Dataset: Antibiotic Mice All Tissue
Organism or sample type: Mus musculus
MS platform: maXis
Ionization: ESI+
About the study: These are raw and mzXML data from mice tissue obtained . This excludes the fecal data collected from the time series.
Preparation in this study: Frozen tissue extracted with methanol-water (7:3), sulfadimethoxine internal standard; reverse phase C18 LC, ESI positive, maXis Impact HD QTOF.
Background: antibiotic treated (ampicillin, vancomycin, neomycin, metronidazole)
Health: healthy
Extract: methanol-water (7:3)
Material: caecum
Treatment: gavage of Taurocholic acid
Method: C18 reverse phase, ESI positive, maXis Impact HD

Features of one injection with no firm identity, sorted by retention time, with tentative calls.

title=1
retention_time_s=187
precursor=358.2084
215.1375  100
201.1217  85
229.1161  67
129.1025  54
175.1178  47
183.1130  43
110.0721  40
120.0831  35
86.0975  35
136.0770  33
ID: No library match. No confident formula. Fragments with one fitting formula: 129.1025 C6H13N2O+.

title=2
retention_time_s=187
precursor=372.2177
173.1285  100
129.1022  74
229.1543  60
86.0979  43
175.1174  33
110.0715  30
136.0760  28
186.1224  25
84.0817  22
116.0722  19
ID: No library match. No confident formula. Fragments with one fitting formula: 136.0760 C8H10NO+, 84.0817 C5H10N+.

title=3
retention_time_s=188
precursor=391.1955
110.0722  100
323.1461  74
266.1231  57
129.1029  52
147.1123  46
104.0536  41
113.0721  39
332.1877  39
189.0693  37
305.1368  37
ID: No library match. No confident formula. Fragments with one fitting formula: 129.1029 C6H13N2O+.

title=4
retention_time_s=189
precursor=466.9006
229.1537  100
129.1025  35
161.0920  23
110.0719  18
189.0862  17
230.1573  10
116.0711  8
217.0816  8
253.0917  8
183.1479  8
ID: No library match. No confident formula. Fragments with one fitting formula: 116.0711 C5H10NO2+.

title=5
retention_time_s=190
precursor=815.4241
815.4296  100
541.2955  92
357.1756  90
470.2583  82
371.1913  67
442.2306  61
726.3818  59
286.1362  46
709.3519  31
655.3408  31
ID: Ion formula probably C34H59N10O13+. (p = 0.69)

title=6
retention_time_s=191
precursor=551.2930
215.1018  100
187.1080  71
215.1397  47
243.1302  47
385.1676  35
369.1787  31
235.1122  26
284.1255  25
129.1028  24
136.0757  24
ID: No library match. No confident formula. Fragments with one fitting formula: 129.1028 C6H13N2O+.

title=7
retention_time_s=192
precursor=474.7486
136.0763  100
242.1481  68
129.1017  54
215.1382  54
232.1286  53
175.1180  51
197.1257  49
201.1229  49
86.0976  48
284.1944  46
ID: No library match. No confident formula. Fragments with one fitting formula: 136.0763 C8H10NO+.

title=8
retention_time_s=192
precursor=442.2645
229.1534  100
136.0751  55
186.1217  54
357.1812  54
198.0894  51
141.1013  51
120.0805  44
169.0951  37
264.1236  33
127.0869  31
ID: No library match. No confident formula. Fragments with one fitting formula: 127.0869 C6H11N2O+.

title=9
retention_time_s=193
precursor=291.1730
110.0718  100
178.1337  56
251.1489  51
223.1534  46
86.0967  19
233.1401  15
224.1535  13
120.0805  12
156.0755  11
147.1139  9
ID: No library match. No confident formula. Fragments with one fitting formula: 86.0967 C5H12N+.

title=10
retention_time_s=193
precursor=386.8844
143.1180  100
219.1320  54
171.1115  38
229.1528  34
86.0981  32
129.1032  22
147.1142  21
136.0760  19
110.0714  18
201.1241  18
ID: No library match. No confident formula. Fragments with one fitting formula: 136.0760 C8H10NO+, 129.1032 C6H13N2O+.

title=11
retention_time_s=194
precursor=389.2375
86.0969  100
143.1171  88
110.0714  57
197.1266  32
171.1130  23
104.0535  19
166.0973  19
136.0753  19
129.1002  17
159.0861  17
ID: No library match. No confident formula. Fragments with one fitting formula: 86.0969 C5H12N+.

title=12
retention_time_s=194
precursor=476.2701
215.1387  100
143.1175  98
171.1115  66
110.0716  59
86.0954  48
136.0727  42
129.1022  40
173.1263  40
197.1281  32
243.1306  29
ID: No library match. No confident formula. Fragments with one fitting formula: 86.0954 C5H12N+.

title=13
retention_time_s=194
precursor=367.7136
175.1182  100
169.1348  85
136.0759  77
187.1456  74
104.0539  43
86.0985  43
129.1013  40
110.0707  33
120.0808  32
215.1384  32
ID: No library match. No confident formula.

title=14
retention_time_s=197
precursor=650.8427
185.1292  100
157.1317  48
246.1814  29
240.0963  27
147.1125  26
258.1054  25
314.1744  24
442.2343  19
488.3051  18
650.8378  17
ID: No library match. No confident formula.

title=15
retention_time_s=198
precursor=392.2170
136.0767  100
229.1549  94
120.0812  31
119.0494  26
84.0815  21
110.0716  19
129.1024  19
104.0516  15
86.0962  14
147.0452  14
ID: C20H30N3O5+; most likely C20H29N3O5 as [M+H]+. No structure assigned. This scan alone may not settle the call. (p = 0.75).
Chance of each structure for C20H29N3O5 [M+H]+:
0.05 Tyr-Pro-Ile, CCC(C)C(NC(=O)C1CCCN1C(=O)C(N)Cc1ccc(O)cc1)C(=O)O
0.04 Tyr-Pro-Leu, CC(C)CC(NC(=O)C1CCCN1C(=O)C(N)Cc1ccc(O)cc1)C(=O)O
0.03 Tyr-Leu-Pro, CC(C)CC(NC(=O)C(N)Cc1ccc(O)cc1)C(=O)N1CCCC1C(=O)O
0.88 not listed

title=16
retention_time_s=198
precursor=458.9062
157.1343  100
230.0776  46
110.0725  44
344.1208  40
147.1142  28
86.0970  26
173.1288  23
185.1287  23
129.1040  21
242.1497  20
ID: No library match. No confident formula. Fragments with one fitting formula: 157.1343 C8H17N2O+, 86.0970 C5H12N+.

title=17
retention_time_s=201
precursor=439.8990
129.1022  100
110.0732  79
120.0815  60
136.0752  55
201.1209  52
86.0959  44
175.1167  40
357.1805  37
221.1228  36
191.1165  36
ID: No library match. No confident formula. Fragments with one fitting formula: 86.0959 C5H12N+.

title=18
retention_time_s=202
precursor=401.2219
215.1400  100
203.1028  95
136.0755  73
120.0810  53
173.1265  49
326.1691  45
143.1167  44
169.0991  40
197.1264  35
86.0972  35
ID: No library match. No confident formula. Fragments with one fitting formula: 86.0972 C5H12N+.

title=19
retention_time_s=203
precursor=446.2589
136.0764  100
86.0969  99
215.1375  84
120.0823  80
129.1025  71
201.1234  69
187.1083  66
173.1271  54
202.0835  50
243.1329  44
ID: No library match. No confident formula. Fragments with one fitting formula: 136.0764 C8H10NO+, 129.1025 C6H13N2O+, 86.0969 C5H12N+.

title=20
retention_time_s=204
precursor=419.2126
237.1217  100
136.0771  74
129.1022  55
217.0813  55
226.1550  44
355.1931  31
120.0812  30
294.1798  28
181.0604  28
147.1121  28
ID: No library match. No confident formula. Fragments with one fitting formula: 147.1121 C6H15N2O2+.

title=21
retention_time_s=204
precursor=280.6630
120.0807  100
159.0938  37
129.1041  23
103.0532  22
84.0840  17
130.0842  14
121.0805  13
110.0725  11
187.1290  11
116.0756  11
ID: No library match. No confident formula.

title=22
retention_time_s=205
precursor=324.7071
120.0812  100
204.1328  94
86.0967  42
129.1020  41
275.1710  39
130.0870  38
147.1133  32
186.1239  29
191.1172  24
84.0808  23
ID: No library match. No confident formula. Fragments with one fitting formula: 86.0967 C5H12N+, 84.0808 C5H10N+.

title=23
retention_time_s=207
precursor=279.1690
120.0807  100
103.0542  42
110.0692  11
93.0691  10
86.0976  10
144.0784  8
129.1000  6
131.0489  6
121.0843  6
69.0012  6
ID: C15H23N2O3+; most likely C15H22N2O3 as [M+H]+. No structure assigned. This scan alone may not settle the call. (p = 0.84)

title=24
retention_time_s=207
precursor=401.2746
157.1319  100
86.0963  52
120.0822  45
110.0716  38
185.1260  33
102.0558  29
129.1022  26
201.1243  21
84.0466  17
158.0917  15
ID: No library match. No confident formula. Fragments with one fitting formula: 102.0558 C4H8NO2+, 86.0963 C5H12N+.

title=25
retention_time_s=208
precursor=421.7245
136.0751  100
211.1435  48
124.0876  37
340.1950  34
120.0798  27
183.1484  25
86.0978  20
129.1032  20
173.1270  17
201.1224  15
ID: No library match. No confident formula. Fragments with one fitting formula: 129.1032 C6H13N2O+.

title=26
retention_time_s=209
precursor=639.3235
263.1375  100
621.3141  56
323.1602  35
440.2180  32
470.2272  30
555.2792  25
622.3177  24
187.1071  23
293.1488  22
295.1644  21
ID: Ion formula probably C30H47N4O11+. This scan alone may not settle the call. (p = 0.68).
Chance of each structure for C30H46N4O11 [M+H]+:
0.07 CC(C)CC(NC(=O)C(NCC(=O)C(O)C(O)C(O)CO)C(C)O)C(=O)NC(Cc1ccccc1)C(=O)N1CCCC1C(=O)O (in silico)
0.04 CCC(C)C(NC(=O)C(NCC(=O)C(O)C(O)C(O)CO)C(C)O)C(=O)NC(Cc1ccccc1)C(=O)N1CCCC1C(=O)O (in silico)
0.89 not listed

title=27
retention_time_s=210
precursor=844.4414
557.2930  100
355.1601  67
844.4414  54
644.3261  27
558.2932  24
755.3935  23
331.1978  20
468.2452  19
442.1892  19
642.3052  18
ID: Ion formula probably C36H62N9O14+. (p = 0.69)

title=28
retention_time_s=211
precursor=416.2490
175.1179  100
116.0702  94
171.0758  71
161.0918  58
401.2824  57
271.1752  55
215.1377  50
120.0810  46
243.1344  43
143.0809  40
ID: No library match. No confident formula. Fragments with one fitting formula: 116.0702 C5H10NO2+.

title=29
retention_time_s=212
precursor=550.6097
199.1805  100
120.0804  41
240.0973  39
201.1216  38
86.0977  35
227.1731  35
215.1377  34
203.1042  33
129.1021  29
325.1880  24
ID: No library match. No confident formula.

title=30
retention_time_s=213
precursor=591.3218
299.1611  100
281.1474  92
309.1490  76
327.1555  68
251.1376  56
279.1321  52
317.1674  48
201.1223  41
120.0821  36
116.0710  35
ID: C26H47N4O11+; most likely C26H46N4O11 as [M+H]+. No structure assigned. (p = 0.70)

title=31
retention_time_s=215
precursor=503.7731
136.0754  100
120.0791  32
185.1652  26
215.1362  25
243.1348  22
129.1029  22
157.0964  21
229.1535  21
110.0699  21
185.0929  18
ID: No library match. No confident formula. Fragments with one fitting formula: 129.1029 C6H13N2O+.

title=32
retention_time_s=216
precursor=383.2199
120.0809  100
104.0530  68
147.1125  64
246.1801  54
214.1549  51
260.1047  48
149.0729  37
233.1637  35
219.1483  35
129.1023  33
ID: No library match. No confident formula.

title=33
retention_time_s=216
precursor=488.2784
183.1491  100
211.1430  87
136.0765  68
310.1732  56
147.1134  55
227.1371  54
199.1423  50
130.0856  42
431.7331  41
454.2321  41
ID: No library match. No confident formula. Fragments with one fitting formula: 136.0765 C8H10NO+.

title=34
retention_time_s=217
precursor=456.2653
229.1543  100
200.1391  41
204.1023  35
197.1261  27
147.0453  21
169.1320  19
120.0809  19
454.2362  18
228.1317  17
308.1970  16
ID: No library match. No confident formula.
